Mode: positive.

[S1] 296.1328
54.0216; 96
54.0342; 86 "C3H4N+"
55.0186; 246 "C3H3O+"
55.0281; 295 "C2H3N2+"
57.0336; 176 "C3H5O+"
65.0137; 75 "C3HN2+"
66.0196; 94
66.0305; 82
67.0311; 254
71.0140; 284 "C3H3O2+"
71.0610; 76 "C3H7N2+"
77.0375; 86 "C6H5+"
80.0374; 79
81.0409; 79
93.0328; 390 "C6H5O+"
95.0608; 125 "C5H7N2+"
96.0521; 172
108.0533; 276
119.0398; 111
120.0438; 828 "C7H6NO+"
121.0503; 999
122.0606; 254 "C7H8NO+"
123.0651; 116
133.0479; 159
137.0849; 106
149.0682; 94
164.0905; 212 "C6H14NO4+"
165.0945; 96
ID: Likely N6,N6-Dimethyladenosine, CN(C)c1ncnc2c1ncn2C1OC(CO)C(O)C1O (C12H17N5O4, [M+H]+). A better scan would help confirm this. It comes off at 0.8 min.
Structure candidates for C12H17N5O4 [M+H]+, most likely first: 0.72 N6,N6-Dimethyladenosine, CN(C)c1ncnc2c1ncn2C1OC(CO)C(O)C1O | 0.28 something else

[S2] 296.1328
54.0183; 183
57.0324; 701 "C3H5O+"
66.0204; 272
69.0457; 271 "C3H5N2+"
71.0600; 258 "C3H7N2+"
80.0332; 225 "CH6NO3+"
83.9849; 262
92.0263; 448
93.0298; 999
94.0403; 331 "C4H4N3+"
96.0574; 688
106.0370; 388
108.0391; 433
108.0538; 244 "C5H6N3+"
119.0337; 338
120.0457; 920
121.0477; 626
122.0601; 621 "C7H8NO+"
123.0591; 239
123.9651; 157
148.0257; 326
148.0618; 322 "C6H6N5+"
149.0662; 495
150.0674; 350
150.9896; 263
162.0727; 150
164.0911; 487
167.0702; 206 "C9H11O3+"
ID: Likely N6,N6-Dimethyladenosine, CN(C)c1ncnc2c1ncn2C1OC(CO)C(O)C1O (C12H17N5O4, [M+H]+). It comes off at 0.8 min.
Structure candidates for C12H17N5O4 [M+H]+, most likely first: 0.74 N6,N6-Dimethyladenosine, CN(C)c1ncnc2c1ncn2C1OC(CO)C(O)C1O | 0.26 something else

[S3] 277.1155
51.0242; 85 "C4H3+"
53.0383; 62 "C4H5+"
55.0174; 190 "C3H3O+"
56.0117; 86 "C2H2NO+"
57.0197; 200
58.0662; 60 "C3H8N+"
68.0216; 64
68.0489; 385 "C4H6N+"
69.0527; 63
77.0378; 999 "C6H5+"
79.0539; 117 "C6H7+"
79.9933; 49
80.0542; 45
81.0297; 82
83.9914; 69
84.0426; 36
86.0597; 110 "C4H8NO+"
87.0612; 138
91.0542; 371 "C7H7+"
92.0549; 43
96.0370; 48
107.0501; 228 "C7H7O+"
ID: Tentatively cyclo(3-Hydroxy-Pro-Tyr), O=C1NC(Cc2ccc(O)cc2)C(=O)N2CC(O)CC12 or a related isomer (C14H16N2O4, [M+H]+). Class: Carboxylic acids and derivatives. It comes off at 0.8 min.
Structure candidates for C14H16N2O4 [M+H]+, most likely first: 0.60 cyclo(3-Hydroxy-Pro-Tyr), O=C1NC(Cc2ccc(O)cc2)C(=O)N2CC(O)CC12 | 0.40 something else

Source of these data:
Sample origin: Antarctic bacteria
Instrument: Agilent QTOF
Project: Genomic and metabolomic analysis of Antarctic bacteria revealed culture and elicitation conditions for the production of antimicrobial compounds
Tags: Metabolome, Antarctic, Bacteria
